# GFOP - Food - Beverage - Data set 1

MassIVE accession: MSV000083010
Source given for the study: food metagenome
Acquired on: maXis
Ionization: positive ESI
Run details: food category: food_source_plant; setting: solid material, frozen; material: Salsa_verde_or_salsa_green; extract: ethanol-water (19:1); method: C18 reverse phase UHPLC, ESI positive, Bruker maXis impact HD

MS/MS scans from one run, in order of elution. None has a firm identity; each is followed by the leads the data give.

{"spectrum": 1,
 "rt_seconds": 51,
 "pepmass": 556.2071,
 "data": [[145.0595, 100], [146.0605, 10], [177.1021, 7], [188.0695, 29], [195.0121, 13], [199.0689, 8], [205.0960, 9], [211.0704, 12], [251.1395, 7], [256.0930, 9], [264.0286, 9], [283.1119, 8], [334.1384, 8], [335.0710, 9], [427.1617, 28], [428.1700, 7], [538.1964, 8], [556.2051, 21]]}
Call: Precursor loses C5H7NO3 to 427.1617. Low-mass fragments fit 145.0595 C5H9N2O3+. No confident formula. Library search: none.

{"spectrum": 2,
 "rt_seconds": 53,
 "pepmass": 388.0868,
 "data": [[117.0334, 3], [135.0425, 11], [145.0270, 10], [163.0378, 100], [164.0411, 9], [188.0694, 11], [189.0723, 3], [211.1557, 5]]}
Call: C15H18NO11+; most likely C15H17NO11 as [M+H]+. No structure assigned.
Ranked candidates: O=C(C=Cc1ccc(O)c(O)c1)OC(C(=O)O)C(O)C(O)C(O)C(=O)NO as [M+H]+ (in silico), p=7%; 2-O-Caffeoylhydroxycitric acid, O=C(O)CC(O)(C(=O)O)C(OC(=O)C=Cc1ccc(O)c(O)c1)C(=O)O as [M+NH4]+, p=5%; something else, p=88%
Peak assignments: 135.0425 C8H7O2+; 145.0270 C9H5O2+; 163.0378 C9H7O3+; 188.0694 C11H10NO2+

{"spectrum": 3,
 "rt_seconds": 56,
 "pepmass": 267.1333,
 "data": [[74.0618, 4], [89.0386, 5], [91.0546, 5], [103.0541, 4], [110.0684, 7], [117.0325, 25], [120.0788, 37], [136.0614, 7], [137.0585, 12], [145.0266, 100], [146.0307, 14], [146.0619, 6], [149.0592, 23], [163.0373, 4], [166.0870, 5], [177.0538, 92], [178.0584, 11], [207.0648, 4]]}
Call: C13H19N2O4+; most likely C13H18N2O4 as [M+H]+. No structure assigned.
Peak assignments: 89.0386 C7H5+; 91.0546 C7H7+; 117.0325 C8H5O+; 137.0585 C8H9O2+; 145.0266 C9H5O2+; 149.0592 C9H9O2+; 177.0538 C10H9O3+ loss of C3H10N2O; 207.0648 C11H11O4+ loss of C2H8N2

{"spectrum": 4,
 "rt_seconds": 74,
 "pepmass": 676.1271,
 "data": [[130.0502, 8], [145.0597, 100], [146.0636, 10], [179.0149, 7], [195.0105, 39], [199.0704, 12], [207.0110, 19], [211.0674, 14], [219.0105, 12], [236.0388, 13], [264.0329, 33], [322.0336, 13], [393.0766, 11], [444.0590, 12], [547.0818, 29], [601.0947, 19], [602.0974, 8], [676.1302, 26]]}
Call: Precursor loses C2H5NO2 to 601.0947, C5H7NO3 to 547.0818. Low-mass fragments fit 145.0597 C5H9N2O3+, 130.0502 C5H8NO3+. Ranked ion formulas (unconfirmed): C25H30N3O17S+ (score 0.31, explains 96%). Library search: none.

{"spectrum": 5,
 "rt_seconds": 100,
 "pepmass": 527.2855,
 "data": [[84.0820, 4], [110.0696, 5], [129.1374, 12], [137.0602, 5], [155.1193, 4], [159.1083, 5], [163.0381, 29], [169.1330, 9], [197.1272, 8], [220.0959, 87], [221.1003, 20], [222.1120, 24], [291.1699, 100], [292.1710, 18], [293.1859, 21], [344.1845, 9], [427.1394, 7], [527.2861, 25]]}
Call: Tentatively O=C(C=Cc1ccc(O)c(O)c1)NCCCNCCCCNCCCNC(=O)C=Cc1ccc(O)c(O)c1 or a related isomer (C28H38N4O6, [M+H]+). Class: Cinnamic acids and derivatives.
Ranked candidates for C28H38N4O6 [M+H]+: O=C(C=Cc1ccc(O)c(O)c1)NCCCNCCCCNCCCNC(=O)C=Cc1ccc(O)c(O)c1, p=37%; NCCCNCCCCN(CCCNC(=O)C=Cc1ccc(O)c(O)c1)C(=O)C=Cc1ccc(O)c(O)c1, p=4%; NCCCN(CCCCN(CCCN)C(=O)C=Cc1ccc(O)c(O)c1)C(=O)C=Cc1ccc(O)c(O)c1, p=4%; something else, p=55%
Peak assignments: 129.1374 C7H17N2+; 163.0381 C9H7O3+; 169.1330 C9H17N2O+; 197.1272 C10H17N2O2+; 220.0959 C12H14NO3+; 222.1120 C12H16NO3+; 291.1699 C16H23N2O3+; 293.1859 C16H25N2O3+; 344.1845 C20H26NO4+; 527.2861 precursor

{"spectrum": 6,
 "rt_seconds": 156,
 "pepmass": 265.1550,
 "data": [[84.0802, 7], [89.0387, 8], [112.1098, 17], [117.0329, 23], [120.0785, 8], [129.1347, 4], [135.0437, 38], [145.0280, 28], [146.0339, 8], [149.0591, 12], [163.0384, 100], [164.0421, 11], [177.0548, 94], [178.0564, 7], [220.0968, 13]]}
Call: [M+H]+ of C14H20N2O3; probably Feruloylputrescine, COc1cc(C=CC(=O)NCCCCN)ccc1O or a near isomer. This scan alone may not settle the call.
Ranked candidates for C14H20N2O3 [M+H]+: Feruloylputrescine, COc1cc(C=CC(=O)NCCCCN)ccc1O, p=43%; COc1ccc(C=CC(=O)NCCCCN)cc1O, p=5%; something else, p=52%
Peak assignments: 84.0802 C5H10N+; 89.0387 C7H5+; 117.0329 C8H5O+; 135.0437 C8H7O2+; 145.0280 C9H5O2+; 149.0591 C9H9O2+; 163.0384 C9H7O3+; 177.0548 C10H9O3+ loss of C4H12N2; 220.0968 C12H14NO3+ loss of C2H7N

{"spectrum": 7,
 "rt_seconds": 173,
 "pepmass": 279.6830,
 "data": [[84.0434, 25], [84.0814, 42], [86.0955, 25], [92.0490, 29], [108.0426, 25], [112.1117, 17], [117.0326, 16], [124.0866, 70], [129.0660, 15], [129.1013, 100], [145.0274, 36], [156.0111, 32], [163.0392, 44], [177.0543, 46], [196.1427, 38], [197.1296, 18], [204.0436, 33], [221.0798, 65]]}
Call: No confident formula. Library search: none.

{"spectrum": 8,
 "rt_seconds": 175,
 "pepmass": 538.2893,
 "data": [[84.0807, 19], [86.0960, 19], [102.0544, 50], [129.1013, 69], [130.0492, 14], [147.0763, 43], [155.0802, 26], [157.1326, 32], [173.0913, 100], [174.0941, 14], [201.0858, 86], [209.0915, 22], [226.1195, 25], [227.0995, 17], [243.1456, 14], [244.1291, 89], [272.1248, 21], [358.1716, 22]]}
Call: Low-mass fragments fit 130.0492 C5H8NO3+, 102.0544 C4H8NO2+, 86.0960 C5H12N+, 84.0807 C5H10N+. No confident formula. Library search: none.

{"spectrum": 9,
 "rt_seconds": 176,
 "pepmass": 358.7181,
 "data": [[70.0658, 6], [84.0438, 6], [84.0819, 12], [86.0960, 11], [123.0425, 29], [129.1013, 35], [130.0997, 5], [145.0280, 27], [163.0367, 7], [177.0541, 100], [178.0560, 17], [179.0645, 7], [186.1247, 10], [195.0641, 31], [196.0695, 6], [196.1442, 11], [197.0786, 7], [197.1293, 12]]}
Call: Low-mass fragments fit 86.0960 C5H12N+, 84.0438 C4H6NO+, 70.0658 C4H8N+. No confident formula. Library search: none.

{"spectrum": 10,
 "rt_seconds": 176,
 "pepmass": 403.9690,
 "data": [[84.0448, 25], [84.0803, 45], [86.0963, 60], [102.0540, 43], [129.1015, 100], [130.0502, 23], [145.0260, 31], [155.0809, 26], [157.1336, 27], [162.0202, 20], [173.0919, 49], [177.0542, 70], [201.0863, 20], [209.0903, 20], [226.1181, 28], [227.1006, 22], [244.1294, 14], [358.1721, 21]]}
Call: Low-mass fragments fit 157.1336 C8H17N2O+, 130.0502 C5H8NO3+, 102.0540 C4H8NO2+, 86.0963 C5H12N+, 84.0803 C5H10N+, 84.0448 C4H6NO+. No confident formula. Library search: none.

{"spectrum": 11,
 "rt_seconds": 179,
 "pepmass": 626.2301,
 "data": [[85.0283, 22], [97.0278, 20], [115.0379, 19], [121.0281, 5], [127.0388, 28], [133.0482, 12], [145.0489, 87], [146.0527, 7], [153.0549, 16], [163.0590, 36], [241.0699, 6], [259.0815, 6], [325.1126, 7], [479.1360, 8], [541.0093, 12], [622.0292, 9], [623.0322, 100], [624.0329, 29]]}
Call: C25H40NO17+; most likely C25H36O17 as [M+NH4]+. No structure assigned.
Peak assignments: 85.0283 C4H5O2+; 97.0278 C5H5O2+; 115.0379 C5H7O3+; 121.0281 C7H5O2+; 127.0388 C6H7O3+; 133.0482 C5H9O4+; 145.0489 C6H9O4+; 153.0549 C8H9O3+; 163.0590 C6H11O5+; 241.0699 C11H13O6+; 259.0815 C11H15O7+; 325.1126 C12H21O10+; 479.1360 C19H27O14+

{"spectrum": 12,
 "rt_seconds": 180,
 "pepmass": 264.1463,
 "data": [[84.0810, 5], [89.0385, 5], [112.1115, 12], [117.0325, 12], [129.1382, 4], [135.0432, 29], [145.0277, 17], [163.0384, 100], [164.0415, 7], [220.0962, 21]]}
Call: Low-mass fragments fit 112.1115 C7H14N+, 89.0385 C7H5+, 84.0810 C5H10N+. No confident formula. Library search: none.

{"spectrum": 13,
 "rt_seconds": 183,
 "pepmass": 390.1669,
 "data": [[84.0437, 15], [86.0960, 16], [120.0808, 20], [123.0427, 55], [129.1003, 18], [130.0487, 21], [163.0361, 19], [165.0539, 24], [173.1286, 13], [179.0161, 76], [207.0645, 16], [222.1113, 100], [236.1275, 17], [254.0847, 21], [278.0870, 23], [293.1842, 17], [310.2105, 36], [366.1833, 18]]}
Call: Precursor loses SO3 to 310.2105. Low-mass fragments fit 130.0487 C5H8NO3+, 120.0808 C8H10N+, 86.0960 C5H12N+, 84.0437 C4H6NO+. No confident formula. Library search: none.

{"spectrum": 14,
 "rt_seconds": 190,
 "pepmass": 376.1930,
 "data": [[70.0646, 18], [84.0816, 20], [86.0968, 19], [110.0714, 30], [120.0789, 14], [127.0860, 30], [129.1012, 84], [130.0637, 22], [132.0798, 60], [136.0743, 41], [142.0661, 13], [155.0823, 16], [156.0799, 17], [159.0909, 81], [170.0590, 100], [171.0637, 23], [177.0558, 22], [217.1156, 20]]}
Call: Low-mass fragments fit 159.0909 C10H11N2+, 156.0799 C11H10N+, 132.0798 C9H10N+, 86.0968 C5H12N+, 70.0646 C4H8N+. No confident formula. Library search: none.

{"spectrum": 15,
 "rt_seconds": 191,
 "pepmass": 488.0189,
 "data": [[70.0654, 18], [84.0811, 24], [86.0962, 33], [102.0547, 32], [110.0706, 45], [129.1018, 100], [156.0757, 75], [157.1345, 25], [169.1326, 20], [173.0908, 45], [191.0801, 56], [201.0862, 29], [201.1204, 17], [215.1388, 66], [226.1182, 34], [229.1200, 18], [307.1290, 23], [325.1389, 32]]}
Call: Low-mass fragments fit 173.0908 C7H13N2O3+, 102.0547 C4H8NO2+, 86.0962 C5H12N+, 84.0811 C5H10N+, 70.0654 C4H8N+. No confident formula. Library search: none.
